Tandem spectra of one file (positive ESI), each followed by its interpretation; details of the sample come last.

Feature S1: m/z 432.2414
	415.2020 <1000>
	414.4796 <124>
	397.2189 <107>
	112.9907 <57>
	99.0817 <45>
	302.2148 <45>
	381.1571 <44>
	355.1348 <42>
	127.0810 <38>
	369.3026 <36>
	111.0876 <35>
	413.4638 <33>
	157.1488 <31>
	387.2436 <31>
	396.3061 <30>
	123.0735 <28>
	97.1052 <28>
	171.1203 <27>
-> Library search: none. Formula candidates: C21H38NO6S+, score 0.16. RT = 240 s

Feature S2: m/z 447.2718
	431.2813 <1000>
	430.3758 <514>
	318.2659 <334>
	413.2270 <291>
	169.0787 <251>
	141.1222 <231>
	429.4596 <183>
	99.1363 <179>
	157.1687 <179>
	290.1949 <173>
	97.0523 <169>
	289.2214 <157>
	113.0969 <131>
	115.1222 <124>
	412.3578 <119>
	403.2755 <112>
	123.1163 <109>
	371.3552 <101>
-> Ion formula probably C24H40NaO6+. Some main peaks are unassigned, so the spectrum may be mixed. RT = 761 s

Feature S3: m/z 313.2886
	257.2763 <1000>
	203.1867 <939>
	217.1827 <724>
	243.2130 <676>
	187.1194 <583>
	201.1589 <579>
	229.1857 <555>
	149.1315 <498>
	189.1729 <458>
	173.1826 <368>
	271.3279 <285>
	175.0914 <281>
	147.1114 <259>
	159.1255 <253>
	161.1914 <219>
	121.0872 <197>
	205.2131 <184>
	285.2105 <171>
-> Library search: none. Formula: undetermined. RT = 1718 s

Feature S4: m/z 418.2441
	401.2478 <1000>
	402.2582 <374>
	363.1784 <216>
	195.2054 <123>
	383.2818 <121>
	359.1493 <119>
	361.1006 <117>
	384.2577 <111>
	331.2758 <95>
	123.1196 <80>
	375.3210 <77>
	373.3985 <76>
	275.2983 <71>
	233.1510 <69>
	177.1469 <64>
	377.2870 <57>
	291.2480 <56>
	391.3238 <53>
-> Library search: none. Formula: undetermined. Precursor loses H2S to 384.2577. RT = 669 s

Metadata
Sample origin: Homo sapiens
Mass spectrometer: LTQ Velos ETD
Material: blood plasma
Method: LC-MS/MS lipidomics positive mode
Clinical group: undiagnosed disease network participant (proband or relative)
Title: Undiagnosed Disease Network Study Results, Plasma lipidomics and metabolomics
